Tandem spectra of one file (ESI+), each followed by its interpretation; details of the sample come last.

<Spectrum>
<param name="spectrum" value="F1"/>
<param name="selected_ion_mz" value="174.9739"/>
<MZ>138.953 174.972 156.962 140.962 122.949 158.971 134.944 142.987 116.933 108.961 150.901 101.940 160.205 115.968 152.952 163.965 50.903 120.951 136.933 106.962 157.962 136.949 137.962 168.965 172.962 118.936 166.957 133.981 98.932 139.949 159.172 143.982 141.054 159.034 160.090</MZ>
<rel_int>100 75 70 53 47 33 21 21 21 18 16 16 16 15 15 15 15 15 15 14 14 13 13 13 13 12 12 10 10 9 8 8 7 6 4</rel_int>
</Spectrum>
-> Likely inorganic or metal-containing ion. This scan alone may not settle the call. (p = 0.78). Retention time: 140 s.

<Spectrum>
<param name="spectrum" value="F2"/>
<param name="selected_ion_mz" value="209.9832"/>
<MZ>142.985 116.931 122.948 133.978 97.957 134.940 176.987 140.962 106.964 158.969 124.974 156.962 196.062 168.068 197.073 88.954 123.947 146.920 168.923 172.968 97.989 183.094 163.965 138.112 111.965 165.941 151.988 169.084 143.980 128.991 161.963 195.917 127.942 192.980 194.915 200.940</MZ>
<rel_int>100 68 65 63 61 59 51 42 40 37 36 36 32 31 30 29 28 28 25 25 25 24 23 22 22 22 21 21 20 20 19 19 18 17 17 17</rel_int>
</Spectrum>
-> Likely inorganic or metal-containing ion. (p = 0.65). Retention time: 141 s.

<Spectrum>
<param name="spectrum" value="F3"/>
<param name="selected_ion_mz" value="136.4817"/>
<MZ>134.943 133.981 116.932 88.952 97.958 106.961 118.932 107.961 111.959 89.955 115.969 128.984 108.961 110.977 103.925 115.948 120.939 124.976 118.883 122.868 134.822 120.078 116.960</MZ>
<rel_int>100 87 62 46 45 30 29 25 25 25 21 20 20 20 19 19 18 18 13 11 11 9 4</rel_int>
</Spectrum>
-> Likely inorganic or metal-containing ion. (p = 0.80). Retention time: 141 s.

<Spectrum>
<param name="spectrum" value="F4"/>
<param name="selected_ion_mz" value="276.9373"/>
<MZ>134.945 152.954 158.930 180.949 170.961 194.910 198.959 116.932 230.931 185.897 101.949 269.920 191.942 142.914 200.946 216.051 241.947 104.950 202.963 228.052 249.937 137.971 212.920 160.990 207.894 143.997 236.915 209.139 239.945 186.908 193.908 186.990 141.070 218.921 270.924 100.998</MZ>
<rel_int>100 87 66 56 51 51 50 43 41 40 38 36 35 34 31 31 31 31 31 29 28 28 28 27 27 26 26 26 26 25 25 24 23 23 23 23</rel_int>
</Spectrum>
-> Likely inorganic or metal-containing ion. (p = 0.65). Retention time: 142 s.

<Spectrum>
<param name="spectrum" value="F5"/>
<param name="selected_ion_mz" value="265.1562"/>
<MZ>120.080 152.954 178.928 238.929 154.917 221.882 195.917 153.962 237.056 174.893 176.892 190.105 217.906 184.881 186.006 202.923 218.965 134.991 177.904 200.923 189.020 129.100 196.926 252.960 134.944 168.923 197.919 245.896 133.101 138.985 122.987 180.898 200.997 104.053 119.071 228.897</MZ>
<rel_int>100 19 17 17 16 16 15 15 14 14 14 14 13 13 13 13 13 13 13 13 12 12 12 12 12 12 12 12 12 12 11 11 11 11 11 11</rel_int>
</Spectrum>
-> Best ion formula, uncertain: C14H21N2O3+. This scan alone may not settle the call. Much of the strong signal is not assigned to this ion. Retention time: 143 s.

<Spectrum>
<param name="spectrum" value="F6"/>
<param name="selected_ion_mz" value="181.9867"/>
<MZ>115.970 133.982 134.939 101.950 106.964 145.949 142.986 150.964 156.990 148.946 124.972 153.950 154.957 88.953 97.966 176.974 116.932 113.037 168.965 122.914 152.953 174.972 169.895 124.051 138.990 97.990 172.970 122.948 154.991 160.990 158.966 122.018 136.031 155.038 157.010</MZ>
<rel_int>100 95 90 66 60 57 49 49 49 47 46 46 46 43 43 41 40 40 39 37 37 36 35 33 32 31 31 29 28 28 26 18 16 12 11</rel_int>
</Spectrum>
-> Likely inorganic or metal-containing ion. (p = 0.65). Retention time: 144 s.

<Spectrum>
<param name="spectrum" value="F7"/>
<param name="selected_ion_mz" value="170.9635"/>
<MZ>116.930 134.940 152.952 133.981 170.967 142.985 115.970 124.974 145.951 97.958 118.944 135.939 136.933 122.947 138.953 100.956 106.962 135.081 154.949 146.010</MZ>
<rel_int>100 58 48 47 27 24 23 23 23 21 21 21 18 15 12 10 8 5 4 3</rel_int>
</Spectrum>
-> Likely inorganic or metal-containing ion. This scan alone may not settle the call. (p = 0.78). Retention time: 149 s.

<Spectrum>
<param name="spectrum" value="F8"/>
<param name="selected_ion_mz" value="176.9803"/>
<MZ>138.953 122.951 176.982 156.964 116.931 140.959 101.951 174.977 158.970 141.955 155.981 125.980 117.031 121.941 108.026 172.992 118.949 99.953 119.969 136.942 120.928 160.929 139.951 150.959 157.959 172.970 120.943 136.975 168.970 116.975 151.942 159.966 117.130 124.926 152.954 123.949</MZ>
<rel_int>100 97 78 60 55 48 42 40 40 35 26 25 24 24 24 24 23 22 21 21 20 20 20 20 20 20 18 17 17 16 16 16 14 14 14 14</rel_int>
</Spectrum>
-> Likely inorganic or metal-containing ion. (p = 0.65). Retention time: 149 s.

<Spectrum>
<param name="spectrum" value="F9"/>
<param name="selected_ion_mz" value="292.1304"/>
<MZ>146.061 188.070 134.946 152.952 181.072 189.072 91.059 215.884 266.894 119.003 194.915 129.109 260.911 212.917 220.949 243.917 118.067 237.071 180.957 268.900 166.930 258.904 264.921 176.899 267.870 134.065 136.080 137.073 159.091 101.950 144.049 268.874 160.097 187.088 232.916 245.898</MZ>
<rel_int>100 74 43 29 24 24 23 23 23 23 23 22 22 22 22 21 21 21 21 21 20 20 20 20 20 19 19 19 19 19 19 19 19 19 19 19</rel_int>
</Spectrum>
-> Best ion formula, uncertain: C14H18N3O4+. This scan alone may not settle the call. Much of the strong signal is not assigned to this ion. Retention time: 152 s.

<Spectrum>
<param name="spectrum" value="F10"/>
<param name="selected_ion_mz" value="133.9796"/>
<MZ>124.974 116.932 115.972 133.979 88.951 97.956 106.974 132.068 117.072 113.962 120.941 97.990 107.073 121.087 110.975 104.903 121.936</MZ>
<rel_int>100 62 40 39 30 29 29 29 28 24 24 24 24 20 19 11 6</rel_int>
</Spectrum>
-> Likely inorganic or metal-containing ion. (p = 0.80). Retention time: 159 s.

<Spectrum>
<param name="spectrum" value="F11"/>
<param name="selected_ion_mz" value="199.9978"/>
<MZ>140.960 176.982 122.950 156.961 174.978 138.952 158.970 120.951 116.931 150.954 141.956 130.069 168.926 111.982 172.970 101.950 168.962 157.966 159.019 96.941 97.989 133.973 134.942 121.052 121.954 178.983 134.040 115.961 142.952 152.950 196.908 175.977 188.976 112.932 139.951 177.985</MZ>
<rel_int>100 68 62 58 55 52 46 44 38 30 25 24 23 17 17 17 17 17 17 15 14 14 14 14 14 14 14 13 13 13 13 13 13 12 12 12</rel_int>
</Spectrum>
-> Likely inorganic or metal-containing ion. (p = 0.80). Retention time: 159 s.

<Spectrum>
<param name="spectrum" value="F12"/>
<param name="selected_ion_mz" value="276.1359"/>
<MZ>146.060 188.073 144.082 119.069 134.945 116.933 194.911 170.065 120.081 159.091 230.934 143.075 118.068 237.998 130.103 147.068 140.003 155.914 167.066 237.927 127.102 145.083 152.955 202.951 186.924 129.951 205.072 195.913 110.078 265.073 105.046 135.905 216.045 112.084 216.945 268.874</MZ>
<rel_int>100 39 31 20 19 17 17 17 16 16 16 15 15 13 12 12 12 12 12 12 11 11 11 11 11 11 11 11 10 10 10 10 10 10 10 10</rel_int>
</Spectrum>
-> Best ion formula, uncertain: C14H18N3O3+. Much of the strong signal is not assigned to this ion. Retention time: 159 s.

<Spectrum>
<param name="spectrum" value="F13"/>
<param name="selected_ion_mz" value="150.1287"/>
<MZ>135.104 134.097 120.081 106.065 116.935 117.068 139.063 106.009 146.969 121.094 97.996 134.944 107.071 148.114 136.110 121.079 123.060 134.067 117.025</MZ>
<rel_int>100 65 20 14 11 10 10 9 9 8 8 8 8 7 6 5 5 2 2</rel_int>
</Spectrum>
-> Composition C10H16N+; not identified further. This scan alone may not settle the call. Retention time: 163 s.

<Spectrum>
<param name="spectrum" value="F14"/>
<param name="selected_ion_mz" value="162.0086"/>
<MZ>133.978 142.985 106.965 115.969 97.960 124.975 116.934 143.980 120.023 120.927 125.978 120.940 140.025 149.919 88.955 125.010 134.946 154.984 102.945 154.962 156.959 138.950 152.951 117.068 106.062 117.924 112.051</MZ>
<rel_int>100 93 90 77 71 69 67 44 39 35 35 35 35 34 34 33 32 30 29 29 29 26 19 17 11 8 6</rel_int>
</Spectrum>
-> Likely inorganic or metal-containing ion. (p = 0.80). Retention time: 163 s.

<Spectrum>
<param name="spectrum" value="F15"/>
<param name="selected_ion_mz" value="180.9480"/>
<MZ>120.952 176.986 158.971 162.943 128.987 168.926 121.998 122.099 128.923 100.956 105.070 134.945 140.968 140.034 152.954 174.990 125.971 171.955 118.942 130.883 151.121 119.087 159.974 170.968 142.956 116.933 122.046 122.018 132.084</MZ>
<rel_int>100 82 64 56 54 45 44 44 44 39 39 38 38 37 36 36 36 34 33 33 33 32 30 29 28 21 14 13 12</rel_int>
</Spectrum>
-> Likely inorganic or metal-containing ion. (p = 0.65). Retention time: 164 s.

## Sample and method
Sample origin: Homo sapiens
Instrument: maXis
Study design: Mucus samples from cystic fibrosis patients (paired lung and sinus), non-CF sinusitis patients and healthy controls were profiled by LC-MS/MS. The design allows comparing sample site (lung vs sinus) within patients.
Preparation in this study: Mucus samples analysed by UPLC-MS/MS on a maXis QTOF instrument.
This injection: material: sinus mucus
Project: CF sinusitis samples
